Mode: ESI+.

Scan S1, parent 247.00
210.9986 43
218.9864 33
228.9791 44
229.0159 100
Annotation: Reads as inorganic or metal-containing ion. This scan alone may not settle the call. Retention 6.1 min.

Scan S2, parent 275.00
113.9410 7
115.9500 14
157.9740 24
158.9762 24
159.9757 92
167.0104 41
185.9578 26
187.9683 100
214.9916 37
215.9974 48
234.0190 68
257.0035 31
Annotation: Reads as inorganic or metal-containing ion. This scan alone may not settle the call. Retention 6.1 min.

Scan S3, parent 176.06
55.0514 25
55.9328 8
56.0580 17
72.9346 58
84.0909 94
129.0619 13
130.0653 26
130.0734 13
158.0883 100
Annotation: Reads as inorganic or metal-containing ion. This scan alone may not settle the call. Retention 6.1 min.

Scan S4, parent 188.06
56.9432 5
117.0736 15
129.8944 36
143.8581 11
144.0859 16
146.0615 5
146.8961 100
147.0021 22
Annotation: Reads as inorganic or metal-containing ion. Retention 6.1 min.

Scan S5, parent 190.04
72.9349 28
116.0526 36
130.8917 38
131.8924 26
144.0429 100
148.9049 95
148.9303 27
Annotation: Reads as inorganic or metal-containing ion. This scan alone may not settle the call. Retention 6.1 min.

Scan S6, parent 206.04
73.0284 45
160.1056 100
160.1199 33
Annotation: Reads as siloxane background ion. This scan alone may not settle the call. Retention 6.1 min.

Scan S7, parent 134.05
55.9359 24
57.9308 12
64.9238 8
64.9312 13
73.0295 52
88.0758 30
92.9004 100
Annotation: Reads as inorganic or metal-containing ion. This scan alone may not settle the call. Retention 6.1 min.

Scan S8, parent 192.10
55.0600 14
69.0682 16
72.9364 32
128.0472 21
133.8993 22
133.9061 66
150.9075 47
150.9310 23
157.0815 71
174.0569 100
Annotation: Reads as inorganic or metal-containing ion. This scan alone may not settle the call. Retention 6.1 min.

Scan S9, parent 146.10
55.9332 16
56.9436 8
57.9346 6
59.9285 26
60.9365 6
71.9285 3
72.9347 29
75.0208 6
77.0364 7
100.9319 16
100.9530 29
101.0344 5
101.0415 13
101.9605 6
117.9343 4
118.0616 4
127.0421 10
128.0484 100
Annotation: Reads as inorganic or metal-containing ion. This scan alone may not settle the call. Retention 6.1 min.

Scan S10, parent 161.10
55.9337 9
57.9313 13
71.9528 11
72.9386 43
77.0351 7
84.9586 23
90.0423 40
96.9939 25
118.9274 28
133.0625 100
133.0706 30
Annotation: Reads as inorganic or metal-containing ion. This scan alone may not settle the call. Retention 6.1 min.

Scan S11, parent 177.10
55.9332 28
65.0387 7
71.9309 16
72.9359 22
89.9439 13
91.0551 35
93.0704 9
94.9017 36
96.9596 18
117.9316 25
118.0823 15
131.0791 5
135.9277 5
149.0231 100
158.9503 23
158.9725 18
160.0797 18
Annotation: Reads as inorganic or metal-containing ion. This scan alone may not settle the call. Retention 6.1 min.

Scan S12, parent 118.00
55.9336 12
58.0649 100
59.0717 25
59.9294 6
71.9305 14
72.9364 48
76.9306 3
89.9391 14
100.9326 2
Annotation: Reads as inorganic or metal-containing ion. Retention 6.1 min.

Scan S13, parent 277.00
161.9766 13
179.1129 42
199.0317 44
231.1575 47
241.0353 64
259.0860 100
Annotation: Reads as inorganic or metal-containing ion. This scan alone may not settle the call. Retention 6.1 min.

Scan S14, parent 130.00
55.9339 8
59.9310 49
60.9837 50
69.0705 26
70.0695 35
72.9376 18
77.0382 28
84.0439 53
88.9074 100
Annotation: Reads as inorganic or metal-containing ion. Retention 6.1 min.

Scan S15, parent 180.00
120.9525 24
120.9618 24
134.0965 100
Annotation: Reads as inorganic or metal-containing ion. This scan alone may not settle the call. Retention 6.1 min.

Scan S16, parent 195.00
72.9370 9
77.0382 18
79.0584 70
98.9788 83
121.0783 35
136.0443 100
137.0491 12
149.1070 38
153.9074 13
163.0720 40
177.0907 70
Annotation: Unknown. Retention 6.1 min.

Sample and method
Organism or sample type: Mus musculus
Acquired on: ABI Sciex 5600 TripleTOF
Preparation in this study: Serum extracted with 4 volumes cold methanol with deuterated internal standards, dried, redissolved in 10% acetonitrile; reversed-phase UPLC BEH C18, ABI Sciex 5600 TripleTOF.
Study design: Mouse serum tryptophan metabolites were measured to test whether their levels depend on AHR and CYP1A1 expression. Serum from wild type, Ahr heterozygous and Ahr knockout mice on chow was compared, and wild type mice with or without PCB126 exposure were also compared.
Sample metadata: genotype: Ahr knockout (Ahr-/-); treatment: none (chow diet); material: serum; chromatography: Reversed phase; ACQUITY UPLC BEH C18 (100 x 2.1mm,1.7um)
Project: Six tryptophan metabolites in mouse serum
Accession: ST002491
